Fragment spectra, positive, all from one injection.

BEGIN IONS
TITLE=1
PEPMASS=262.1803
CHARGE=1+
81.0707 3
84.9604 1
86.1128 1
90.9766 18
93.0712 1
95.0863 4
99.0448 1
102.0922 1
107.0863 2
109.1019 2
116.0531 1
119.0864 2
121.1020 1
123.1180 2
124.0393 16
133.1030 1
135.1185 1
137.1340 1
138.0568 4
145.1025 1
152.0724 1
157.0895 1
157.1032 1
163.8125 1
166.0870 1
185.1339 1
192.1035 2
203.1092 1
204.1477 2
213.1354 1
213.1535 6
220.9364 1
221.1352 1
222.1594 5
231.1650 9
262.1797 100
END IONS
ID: Likely formula C16H23NO2 ([M+H]+, ion C16H24NO2+). tR 4.6 min.

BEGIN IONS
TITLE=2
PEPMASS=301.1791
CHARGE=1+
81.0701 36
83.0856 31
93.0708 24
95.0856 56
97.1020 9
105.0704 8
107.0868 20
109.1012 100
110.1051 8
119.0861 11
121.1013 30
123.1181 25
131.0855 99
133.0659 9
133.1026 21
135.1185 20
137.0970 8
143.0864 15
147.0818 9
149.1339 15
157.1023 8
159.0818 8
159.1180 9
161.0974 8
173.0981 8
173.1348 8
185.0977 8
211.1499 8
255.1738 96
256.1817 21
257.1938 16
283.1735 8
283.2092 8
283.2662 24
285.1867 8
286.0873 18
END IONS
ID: Mass differences fit CH2O2 to 255.1738. By mass alone: 131.0855 C10H11+, 109.1012 C8H13+, 95.0856 C7H11+, 83.0856 C6H11+, 81.0701 C6H9+. Tentative formulas, best first: C19H25O3+ (65% of fragment height). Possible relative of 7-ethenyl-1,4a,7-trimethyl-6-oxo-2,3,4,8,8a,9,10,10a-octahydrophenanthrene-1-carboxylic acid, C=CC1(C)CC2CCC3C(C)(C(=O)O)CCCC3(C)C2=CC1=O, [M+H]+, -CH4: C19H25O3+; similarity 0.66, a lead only. tR 4.8 min.

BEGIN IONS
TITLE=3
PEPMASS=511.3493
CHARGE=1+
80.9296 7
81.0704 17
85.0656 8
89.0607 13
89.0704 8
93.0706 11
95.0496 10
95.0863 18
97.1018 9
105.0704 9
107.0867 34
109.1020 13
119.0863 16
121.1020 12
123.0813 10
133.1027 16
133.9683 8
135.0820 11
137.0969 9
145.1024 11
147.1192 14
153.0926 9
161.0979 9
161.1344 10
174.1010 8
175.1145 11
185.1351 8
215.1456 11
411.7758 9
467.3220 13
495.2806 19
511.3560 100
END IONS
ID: By mass alone: 119.0863 C9H11+, 109.1020 C8H13+, 95.0863 C7H11+, 89.0607 C4H9O2+, 81.0704 C6H9+. Often a marker: 89.0607 (polyethylene glycol unit); isomers are possible. tR 4.7 min.

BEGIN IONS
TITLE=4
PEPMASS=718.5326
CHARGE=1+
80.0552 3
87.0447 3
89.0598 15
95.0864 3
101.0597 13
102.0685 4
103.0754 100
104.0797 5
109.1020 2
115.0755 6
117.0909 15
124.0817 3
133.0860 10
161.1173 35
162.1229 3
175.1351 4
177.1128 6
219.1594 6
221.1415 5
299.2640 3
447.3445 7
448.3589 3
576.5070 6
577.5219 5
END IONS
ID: Likely formula C35H72O13 ([M+NH4]+, ion C35H76NO13+). tR 4.7 min.
Chance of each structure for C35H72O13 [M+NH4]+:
- CC(O)COC(C)COC(C)COC(C)COC(C)COC(C)COC(C)COC(C)COC(C)COC(C)COC(C)COCCO (in silico) 13%
- CC(CO)OCC(C)OCC(C)OCC(C)OCC(C)OCC(C)OCC(C)OCC(C)OCC(C)OCC(C)OCC(C)OCCO (in silico) 5%
- not listed 82%

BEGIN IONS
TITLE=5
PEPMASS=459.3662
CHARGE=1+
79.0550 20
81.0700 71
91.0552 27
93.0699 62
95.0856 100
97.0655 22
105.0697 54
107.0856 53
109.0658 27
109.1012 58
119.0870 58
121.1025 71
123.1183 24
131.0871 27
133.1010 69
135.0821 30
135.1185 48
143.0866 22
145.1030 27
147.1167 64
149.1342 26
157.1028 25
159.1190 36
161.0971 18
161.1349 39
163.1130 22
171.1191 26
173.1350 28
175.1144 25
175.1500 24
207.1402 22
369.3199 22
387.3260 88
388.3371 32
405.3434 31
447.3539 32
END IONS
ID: By mass alone: 147.1167 C11H15+, 133.1010 C10H13+, 95.0856 C7H11+, 93.0699 C7H9+, 81.0700 C6H9+. tR 4.5 min.

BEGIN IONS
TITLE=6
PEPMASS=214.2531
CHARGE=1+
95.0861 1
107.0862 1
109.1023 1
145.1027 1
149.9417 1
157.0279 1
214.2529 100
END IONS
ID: Tentative composition C14H32N+. tR 4.8 min.

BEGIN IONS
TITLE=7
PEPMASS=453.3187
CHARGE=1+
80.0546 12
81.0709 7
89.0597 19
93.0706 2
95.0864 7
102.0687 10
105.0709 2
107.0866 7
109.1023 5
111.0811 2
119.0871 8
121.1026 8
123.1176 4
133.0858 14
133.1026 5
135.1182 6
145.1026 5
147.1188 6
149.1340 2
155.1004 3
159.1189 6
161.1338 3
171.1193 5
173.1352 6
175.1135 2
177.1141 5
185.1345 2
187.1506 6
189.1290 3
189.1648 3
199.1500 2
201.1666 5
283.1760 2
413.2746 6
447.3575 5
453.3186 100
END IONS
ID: By mass alone: 123.1176 C9H15+, 105.0709 C8H9+, 95.0864 C7H11+, 89.0597 C4H9O2+, 81.0709 C6H9+. Often a marker: 89.0597 (polyethylene glycol unit); isomers are possible. tR 4.5 min.

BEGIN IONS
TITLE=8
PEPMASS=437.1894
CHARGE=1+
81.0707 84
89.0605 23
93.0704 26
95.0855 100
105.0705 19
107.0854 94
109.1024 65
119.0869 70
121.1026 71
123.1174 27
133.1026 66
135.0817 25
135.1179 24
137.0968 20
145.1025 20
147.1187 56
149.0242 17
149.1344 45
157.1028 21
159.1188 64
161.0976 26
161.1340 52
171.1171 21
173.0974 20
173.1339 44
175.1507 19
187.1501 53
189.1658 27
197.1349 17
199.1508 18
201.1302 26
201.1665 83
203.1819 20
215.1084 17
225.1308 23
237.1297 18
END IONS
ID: By mass alone: 123.1174 C9H15+, 107.0854 C8H11+, 95.0855 C7H11+, 93.0704 C7H9+, 81.0707 C6H9+. tR 4.7 min.

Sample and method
Sample origin: Zea mays with Bacillus subtilis
Mass spectrometer: Q-Exactive
Study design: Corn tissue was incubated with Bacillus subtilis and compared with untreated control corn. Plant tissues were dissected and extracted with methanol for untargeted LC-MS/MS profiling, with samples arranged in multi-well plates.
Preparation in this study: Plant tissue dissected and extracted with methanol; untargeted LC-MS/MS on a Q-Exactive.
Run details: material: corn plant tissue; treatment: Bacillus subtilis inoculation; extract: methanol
Study: Corn-Bacillus Interaction V
